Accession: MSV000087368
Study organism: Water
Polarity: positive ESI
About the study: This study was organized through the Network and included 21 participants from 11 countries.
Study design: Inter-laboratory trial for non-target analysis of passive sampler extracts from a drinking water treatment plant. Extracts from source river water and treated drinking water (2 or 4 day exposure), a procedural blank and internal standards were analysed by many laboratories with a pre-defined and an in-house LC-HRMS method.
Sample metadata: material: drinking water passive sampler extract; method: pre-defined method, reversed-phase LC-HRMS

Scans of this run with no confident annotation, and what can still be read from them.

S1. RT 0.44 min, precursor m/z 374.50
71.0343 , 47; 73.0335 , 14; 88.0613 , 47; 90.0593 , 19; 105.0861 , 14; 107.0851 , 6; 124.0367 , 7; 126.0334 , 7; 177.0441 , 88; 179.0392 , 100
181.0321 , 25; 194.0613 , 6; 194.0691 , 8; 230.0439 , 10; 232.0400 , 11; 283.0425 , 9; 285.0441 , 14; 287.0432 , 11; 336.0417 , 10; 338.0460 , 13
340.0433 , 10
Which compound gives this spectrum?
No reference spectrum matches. Formula: undetermined. Fragments with one fitting formula: 107.0851 C8H11+.

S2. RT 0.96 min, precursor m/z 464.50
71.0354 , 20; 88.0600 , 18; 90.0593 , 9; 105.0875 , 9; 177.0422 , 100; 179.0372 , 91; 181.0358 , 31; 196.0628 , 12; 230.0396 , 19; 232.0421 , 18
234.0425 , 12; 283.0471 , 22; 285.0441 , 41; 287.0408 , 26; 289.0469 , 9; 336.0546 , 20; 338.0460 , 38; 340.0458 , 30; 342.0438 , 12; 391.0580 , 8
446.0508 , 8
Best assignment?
Reads as inorganic or metal-containing ion. A better scan would help confirm this. Estimated probability 0.78.

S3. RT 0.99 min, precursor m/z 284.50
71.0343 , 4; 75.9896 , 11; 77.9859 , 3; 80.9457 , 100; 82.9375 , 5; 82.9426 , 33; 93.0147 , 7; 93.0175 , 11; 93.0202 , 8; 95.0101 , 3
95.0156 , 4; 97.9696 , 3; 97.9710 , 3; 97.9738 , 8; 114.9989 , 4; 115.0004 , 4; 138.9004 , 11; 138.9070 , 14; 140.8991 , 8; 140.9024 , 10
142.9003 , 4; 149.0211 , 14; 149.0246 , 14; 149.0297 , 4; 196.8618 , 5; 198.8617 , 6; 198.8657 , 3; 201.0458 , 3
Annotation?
Reads as inorganic or metal-containing ion. Estimated probability 0.80.

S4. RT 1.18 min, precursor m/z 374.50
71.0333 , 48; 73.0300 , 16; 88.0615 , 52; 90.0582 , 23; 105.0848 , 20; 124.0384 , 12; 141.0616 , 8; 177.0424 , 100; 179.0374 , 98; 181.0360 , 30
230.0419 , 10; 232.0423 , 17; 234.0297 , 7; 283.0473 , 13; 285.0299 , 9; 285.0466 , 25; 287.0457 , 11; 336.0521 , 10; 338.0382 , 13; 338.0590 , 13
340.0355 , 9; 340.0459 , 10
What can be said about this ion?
Reads as inorganic or metal-containing ion. A better scan would help confirm this. Estimated probability 0.78.

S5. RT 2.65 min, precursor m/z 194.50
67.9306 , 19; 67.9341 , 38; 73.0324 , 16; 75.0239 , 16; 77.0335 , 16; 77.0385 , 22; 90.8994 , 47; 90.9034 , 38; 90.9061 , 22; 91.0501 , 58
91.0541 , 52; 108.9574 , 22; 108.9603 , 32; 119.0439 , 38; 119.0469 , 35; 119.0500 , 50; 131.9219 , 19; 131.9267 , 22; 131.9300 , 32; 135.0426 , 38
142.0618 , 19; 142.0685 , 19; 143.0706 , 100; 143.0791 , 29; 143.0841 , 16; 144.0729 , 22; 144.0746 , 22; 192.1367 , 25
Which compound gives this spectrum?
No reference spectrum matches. Formula: undetermined.

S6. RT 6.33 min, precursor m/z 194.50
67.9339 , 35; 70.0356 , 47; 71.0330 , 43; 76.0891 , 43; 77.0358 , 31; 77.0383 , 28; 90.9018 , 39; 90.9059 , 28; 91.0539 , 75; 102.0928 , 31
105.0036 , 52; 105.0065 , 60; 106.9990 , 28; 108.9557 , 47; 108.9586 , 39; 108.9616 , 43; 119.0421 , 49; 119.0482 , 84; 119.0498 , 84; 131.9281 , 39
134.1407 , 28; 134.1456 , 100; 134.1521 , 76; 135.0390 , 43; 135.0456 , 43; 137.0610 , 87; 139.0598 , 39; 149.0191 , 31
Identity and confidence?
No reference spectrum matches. Formula: undetermined.

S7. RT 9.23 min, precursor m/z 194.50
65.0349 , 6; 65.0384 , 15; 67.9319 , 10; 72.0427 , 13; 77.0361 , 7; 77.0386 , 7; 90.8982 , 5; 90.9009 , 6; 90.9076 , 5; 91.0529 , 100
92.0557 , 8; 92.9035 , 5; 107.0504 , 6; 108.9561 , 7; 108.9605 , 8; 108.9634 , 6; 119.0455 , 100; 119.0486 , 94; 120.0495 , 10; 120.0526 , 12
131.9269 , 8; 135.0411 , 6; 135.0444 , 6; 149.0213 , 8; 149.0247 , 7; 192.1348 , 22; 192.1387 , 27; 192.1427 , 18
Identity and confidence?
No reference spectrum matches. Formula: undetermined.

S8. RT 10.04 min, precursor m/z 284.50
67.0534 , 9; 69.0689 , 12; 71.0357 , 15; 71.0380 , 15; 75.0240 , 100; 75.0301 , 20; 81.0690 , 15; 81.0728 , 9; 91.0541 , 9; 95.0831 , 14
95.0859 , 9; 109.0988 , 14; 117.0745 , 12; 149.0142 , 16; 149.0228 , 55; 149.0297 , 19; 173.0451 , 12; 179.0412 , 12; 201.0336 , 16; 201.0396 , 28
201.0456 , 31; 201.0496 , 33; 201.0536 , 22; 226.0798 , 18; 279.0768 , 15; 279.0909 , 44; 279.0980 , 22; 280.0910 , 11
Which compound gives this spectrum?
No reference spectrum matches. Formula: undetermined.
